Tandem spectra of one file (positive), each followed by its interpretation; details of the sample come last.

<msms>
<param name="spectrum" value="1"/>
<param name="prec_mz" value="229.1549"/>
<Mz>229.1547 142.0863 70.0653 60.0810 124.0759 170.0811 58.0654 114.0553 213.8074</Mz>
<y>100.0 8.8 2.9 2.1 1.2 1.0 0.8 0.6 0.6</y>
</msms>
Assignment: Likely Tmap, CC(C(=O)N1CCCC1C(=O)[O-])[N+](C)(C)C (C11H21N2O3, [M]+). Class: Carboxylic acids and derivatives. RT = 7.4 min Energy setting: 30.
Peaks:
- 229.1547: C11H21N2O3+ (precursor)
- 170.0811: C8H12NO3+ (C3H9N lost)
- 142.0863: C7H12NO2+ (C4H9NO lost)
- 124.0759: C7H10NO+
- 114.0553: C5H8NO2+
- 70.0653: C4H8N+ pyrrolinium (proline/pyrrolidine immonium)
- 60.0810: C3H10N+ protonated trimethylamine
- 58.0654: C3H8N+
Structure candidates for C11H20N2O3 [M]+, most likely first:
- Tmap, CC(C(=O)N1CCCC1C(=O)[O-])[N+](C)(C)C: 71%
- none of these: 29%

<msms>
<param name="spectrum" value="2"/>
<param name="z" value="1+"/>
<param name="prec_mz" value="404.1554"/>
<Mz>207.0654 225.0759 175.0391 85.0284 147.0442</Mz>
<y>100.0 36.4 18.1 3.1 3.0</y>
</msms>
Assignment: [M+NH4]+ of C17H22O10; a weak lead is Sinapic acid O-glucoside, COc1cc(C=CC(=O)O)cc(OC)c1OC1OC(CO)C(O)C(O)C1O or something close to it. Class: Organooxygen compounds. RT = 7.4 min Energy setting: 30.
Peaks:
- 225.0759: C11H13O5+
- 207.0654: C11H11O4+
- 175.0391: C10H7O3+
Structure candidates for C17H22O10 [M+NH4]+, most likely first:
- Sinapic acid O-glucoside, COc1cc(C=CC(=O)O)cc(OC)c1OC1OC(CO)C(O)C(O)C1O: 26%
- Sinapoylhexoside, COc1cc(C=CC(=O)OC2OC(CO)C(O)C(O)C2O)cc(OC)c1O: 26%
- none of these: 48%

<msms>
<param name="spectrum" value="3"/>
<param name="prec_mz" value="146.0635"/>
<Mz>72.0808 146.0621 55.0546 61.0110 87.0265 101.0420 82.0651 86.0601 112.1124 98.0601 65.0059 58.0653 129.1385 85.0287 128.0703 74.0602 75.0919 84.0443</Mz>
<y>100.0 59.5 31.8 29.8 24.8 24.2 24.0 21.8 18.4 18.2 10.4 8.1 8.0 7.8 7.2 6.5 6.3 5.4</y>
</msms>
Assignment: [M+H]+ of C6H11NOS; a weak lead is 5-methylsulfinylpentyl nitrile, C[S+]([O-])CCCCC#N or something close to it. Class: Sulfoxides. The spectrum may be mixed. RT = 7.4 min Energy setting: 30.
Peaks:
- 146.0621: C6H12NOS+ (precursor)
- 101.0420: C5H9S+ (CH3NO lost)
- 98.0601: C5H8NO+ (CH4S lost)
- 87.0265: C4H7S+ (C2H5NO lost)
- 86.0601: C4H8NO+ (C2H4S lost)
- 84.0443: C4H6NO+ (C2H6S lost)
- 82.0651: C5H8N+ (CH4OS lost)
- 74.0602: C3H8NO+ (C3H4S lost)
- 72.0808: C4H10N+ (C2H2OS lost)
- 65.0059: CH5OS+ (C5H7N lost)
- 61.0110: C2H5S+ (C4H7NO lost)
- 58.0653: C3H8N+ (C3H4OS lost)
- 55.0546: C4H7+ (C2H5NOS lost)
Structure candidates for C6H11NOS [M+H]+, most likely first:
- 5-methylsulfinylpentyl nitrile, C[S+]([O-])CCCCC#N: 38%
- none of these: 62%

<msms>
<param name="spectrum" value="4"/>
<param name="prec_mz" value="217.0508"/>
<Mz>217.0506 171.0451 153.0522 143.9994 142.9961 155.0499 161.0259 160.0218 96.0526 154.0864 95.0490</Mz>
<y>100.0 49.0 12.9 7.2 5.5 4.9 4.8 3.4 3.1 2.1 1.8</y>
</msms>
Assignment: Best ion formula, uncertain: C7H14NaO4S+. RT = 7.4 min Energy setting: 30.
Peaks:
- 217.0506: C7H14NaO4S+ (precursor)
- 171.0451: C6H12NaO2S+ (CH2O2 lost)
- 161.0259: C6H9O3S+ (CH5NaO lost)
- 155.0499: C6H12NaOS+ (CH2O3 lost)
- 153.0522: C6H10NaO3+ (CH4OS lost)

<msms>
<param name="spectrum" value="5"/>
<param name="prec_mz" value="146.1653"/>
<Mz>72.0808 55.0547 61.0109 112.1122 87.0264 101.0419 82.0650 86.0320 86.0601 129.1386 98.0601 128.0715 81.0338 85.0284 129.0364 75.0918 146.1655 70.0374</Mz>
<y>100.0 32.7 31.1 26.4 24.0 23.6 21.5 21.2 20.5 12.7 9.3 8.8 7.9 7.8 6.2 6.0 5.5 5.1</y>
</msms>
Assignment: Ion formula C7H20N3+; adduct and structure open. This scan alone may not settle the call. The spectrum may be mixed. RT = 7.4 min Energy setting: 30.

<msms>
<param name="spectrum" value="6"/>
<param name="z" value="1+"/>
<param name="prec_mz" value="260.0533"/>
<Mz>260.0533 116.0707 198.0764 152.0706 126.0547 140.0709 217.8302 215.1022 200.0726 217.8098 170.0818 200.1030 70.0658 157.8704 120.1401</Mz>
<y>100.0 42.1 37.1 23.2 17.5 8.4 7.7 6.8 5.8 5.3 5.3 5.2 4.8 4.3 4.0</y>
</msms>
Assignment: Best ion formula, uncertain: C6H15NO8P+. This scan alone may not settle the call. RT = 7.4 min Energy setting: 30.

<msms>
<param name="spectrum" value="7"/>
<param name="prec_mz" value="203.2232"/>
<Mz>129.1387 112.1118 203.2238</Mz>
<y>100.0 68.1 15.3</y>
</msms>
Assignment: Likely Spermine, NCCCNCCCCNCCCN (C10H26N4, [M+H]+). Class: Organonitrogen compounds. The spectrum may be mixed. RT = 7.4 min Energy setting: 30.
Peaks:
- 203.2238: C10H27N4+ (precursor)
- 129.1387: C7H17N2+ (piece *CCCCNCCCN)
Structure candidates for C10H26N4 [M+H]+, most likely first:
- Spermine, NCCCNCCCCNCCCN: 80%
- none of these: 20%

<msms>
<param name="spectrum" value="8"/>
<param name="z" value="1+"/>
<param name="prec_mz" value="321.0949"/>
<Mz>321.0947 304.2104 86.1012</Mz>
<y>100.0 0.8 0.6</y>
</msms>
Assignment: Best ion formula, uncertain: C11H22KO8+. This ion alone may not settle the call. RT = 7.4 min Energy setting: 30.

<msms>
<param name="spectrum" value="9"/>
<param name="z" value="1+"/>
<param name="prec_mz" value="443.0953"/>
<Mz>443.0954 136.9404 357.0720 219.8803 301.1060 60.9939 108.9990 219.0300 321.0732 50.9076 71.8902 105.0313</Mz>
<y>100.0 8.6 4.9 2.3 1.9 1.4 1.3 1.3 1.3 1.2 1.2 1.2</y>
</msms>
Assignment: Ion formula C17H24KO11+; adduct and structure open. This ion alone may not settle the call. RT = 7.4 min Energy setting: 30.

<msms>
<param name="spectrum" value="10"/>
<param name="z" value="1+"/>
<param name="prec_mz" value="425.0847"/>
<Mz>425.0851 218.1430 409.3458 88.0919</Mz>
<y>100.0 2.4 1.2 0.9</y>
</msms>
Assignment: Ion formula C17H22KO10+; adduct and structure open. This ion alone may not settle the call. RT = 7.4 min Energy setting: 30.

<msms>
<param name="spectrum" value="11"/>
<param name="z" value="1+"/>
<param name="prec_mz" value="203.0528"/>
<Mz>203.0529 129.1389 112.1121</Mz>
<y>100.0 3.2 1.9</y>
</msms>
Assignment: Best ion formula, uncertain: C6H12NaO6+. This scan alone may not settle the call. RT = 7.4 min Energy setting: 30.

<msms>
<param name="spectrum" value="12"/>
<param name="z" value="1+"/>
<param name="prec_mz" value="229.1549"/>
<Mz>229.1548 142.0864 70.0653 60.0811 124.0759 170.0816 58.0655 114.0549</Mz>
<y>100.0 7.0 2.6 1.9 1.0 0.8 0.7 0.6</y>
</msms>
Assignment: Likely Tmap, CC(C(=O)N1CCCC1C(=O)[O-])[N+](C)(C)C (C11H21N2O3, [M]+). Class: Carboxylic acids and derivatives. RT = 7.4 min Energy setting: 30.
Peaks:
- 229.1548: C11H21N2O3+ (precursor)
- 170.0816: C8H12NO3+ (C3H9N lost)
- 142.0864: C7H12NO2+ (C4H9NO lost)
- 124.0759: C7H10NO+
- 114.0549: C5H8NO2+
- 70.0653: C4H8N+ pyrrolinium (proline/pyrrolidine immonium)
- 60.0811: C3H10N+ protonated trimethylamine
- 58.0655: C3H8N+
Structure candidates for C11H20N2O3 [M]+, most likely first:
- Tmap, CC(C(=O)N1CCCC1C(=O)[O-])[N+](C)(C)C: 71%
- none of these: 29%

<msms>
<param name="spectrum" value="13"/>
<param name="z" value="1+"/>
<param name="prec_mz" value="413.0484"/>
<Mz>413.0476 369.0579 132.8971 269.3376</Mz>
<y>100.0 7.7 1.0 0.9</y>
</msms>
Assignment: Best ion formula, uncertain: C18H14NaO10+. This scan alone may not settle the call. RT = 7.4 min Energy setting: 30.
Peaks:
- 413.0476: C18H14NaO10+ (precursor)
- 369.0579: C17H14NaO8+ (CO2 lost)

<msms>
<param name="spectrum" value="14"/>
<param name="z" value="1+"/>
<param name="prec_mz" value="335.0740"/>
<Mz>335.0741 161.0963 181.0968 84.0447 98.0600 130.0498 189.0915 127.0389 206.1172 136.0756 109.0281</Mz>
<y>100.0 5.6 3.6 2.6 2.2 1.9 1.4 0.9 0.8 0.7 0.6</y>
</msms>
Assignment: Best ion formula, uncertain: C11H20KO9+. This ion alone may not settle the call. RT = 7.4 min Energy setting: 30.

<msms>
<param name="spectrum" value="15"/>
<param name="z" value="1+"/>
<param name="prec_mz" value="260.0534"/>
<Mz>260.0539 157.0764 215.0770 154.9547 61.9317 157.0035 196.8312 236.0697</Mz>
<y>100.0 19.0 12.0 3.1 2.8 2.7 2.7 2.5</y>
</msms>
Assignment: Best ion formula, uncertain: C6H15NO8P+. This scan alone may not settle the call. RT = 7.5 min Energy setting: 30.

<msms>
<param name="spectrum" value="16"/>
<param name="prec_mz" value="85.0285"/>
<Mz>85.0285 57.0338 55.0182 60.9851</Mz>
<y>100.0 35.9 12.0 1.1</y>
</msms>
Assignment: Likely formula C4H4O2 ([M+H]+, ion C4H5O2+). RT = 7.5 min Energy setting: 30.
Peaks:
- 85.0285: C4H5O2+ (precursor)
- 57.0338: C3H5O+ (CO lost)
- 55.0182: C3H3O+ (CH2O lost)
Structure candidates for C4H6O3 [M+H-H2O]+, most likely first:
- T-HCA, O=C(O)C=CCO: 11%
- none of these: 89%

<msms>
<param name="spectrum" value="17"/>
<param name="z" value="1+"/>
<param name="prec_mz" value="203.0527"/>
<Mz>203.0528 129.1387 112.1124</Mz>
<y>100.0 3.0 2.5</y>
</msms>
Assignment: Best ion formula, uncertain: C6H12NaO6+. This scan alone may not settle the call. RT = 7.5 min Energy setting: 30.

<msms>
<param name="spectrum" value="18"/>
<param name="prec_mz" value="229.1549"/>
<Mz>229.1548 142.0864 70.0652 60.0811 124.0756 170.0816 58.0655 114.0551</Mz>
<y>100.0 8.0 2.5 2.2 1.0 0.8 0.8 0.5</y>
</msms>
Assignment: Likely Tmap, CC(C(=O)N1CCCC1C(=O)[O-])[N+](C)(C)C (C11H21N2O3, [M]+). Class: Carboxylic acids and derivatives. RT = 7.5 min Energy setting: 30.
Peaks:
- 229.1548: C11H21N2O3+ (precursor)
- 170.0816: C8H12NO3+ (C3H9N lost)
- 142.0864: C7H12NO2+ (C4H9NO lost)
- 124.0756: C7H10NO+
- 114.0551: C5H8NO2+
- 70.0652: C4H8N+ pyrrolinium (proline/pyrrolidine immonium)
- 60.0811: C3H10N+ protonated trimethylamine
- 58.0655: C3H8N+
Structure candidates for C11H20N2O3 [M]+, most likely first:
- Tmap, CC(C(=O)N1CCCC1C(=O)[O-])[N+](C)(C)C: 71%
- none of these: 29%

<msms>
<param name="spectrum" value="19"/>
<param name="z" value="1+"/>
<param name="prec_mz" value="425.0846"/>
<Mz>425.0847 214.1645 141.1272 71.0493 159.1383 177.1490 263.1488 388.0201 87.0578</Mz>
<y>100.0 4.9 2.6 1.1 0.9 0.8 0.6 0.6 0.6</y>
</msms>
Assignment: Ion formula C17H22KO10+; adduct and structure open. This ion alone may not settle the call. RT = 7.5 min Energy setting: 30.

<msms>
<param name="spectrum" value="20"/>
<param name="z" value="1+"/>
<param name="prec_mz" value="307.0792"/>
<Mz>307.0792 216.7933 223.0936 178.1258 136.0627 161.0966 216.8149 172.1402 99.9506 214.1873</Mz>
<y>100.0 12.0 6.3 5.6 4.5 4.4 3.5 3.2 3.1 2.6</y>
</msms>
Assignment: Ion formula C10H20KO8+; adduct and structure open. This ion alone may not settle the call. RT = 7.5 min Energy setting: 30.

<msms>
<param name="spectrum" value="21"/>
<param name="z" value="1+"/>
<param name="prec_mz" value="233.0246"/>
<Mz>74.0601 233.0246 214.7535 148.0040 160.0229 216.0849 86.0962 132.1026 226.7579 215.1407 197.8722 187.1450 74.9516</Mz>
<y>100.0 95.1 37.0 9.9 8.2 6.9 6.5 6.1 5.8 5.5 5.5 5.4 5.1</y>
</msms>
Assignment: Low-mass fragments fit 74.0601 C3H8NO+. No formula scored well. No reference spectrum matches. RT = 7.5 min Energy setting: 30.

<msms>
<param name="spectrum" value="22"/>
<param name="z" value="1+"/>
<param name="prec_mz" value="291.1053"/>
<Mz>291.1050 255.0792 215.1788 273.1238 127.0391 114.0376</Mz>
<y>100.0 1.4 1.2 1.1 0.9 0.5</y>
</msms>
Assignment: Ion formula C10H20NaO8+; adduct and structure open. This ion alone may not settle the call. RT = 7.5 min Energy setting: 30.

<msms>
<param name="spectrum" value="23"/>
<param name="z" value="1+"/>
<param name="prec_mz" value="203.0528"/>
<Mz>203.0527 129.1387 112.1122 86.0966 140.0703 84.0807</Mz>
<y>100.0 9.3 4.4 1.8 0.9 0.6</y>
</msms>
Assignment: No formula scored well. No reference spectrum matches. RT = 7.5 min Energy setting: 30.

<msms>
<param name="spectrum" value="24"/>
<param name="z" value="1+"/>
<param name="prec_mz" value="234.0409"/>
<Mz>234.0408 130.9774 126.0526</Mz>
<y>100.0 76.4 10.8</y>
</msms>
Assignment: Best ion formula, uncertain: C6H13NNaO5S+. RT = 7.6 min Energy setting: 30.
Peaks:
- 234.0408: C6H13NNaO5S+ (precursor)
- 130.9774: C2H4NaO3S+
- 126.0526: C4H9NNaO2+
Structure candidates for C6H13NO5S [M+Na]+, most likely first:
- C[N+](C)(CCS(=O)(=O)O)CC(=O)[O-] (in silico): 15%
- none of these: 85%

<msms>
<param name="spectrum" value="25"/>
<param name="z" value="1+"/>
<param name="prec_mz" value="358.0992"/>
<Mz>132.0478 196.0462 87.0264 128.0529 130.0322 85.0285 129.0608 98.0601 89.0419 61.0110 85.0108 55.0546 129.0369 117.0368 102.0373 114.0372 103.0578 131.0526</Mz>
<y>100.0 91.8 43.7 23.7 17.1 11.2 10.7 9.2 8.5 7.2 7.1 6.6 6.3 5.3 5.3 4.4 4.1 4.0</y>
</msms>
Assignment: [M+H]+ of C12H23NO7S2; a weak lead is CS(=O)CCCCC(=NO)SC1OC(CO)C(O)C(O)C1O or something close to it. Class: Organooxygen compounds. RT = 7.6 min Energy setting: 30.
Peaks:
- 196.0462: C6H14NO2S2+
- 132.0478: C5H10NOS+
- 130.0322: C5H8NOS+
- 129.0369: C6H9OS+
- 128.0529: C6H10NS+
- 117.0368: C5H9OS+
- 114.0372: C5H8NS+
- 103.0578: C5H11S+
- 102.0373: C4H8NS+
- 98.0601: C5H8NO+
- 89.0419: C4H9S+
- 87.0264: C4H7S+
- 85.0285: C4H5O2+
- 85.0108: C4H5S+
- 61.0110: C2H5S+
- 55.0546: C4H7+
Structure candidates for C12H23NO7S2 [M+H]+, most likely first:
- CS(=O)CCCCC(=NO)SC1OC(CO)C(O)C(O)C1O: 40%
- none of these: 60%

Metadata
Organism: Arabidopsis thaliana
MS platform: Thermo Q Exactive HF hybrid Orbitrap
Material: plant tissue
Method: HILIC amide, positive mode
Dataset: Arabidopsis Nit1 knockout metabolomics
Accession: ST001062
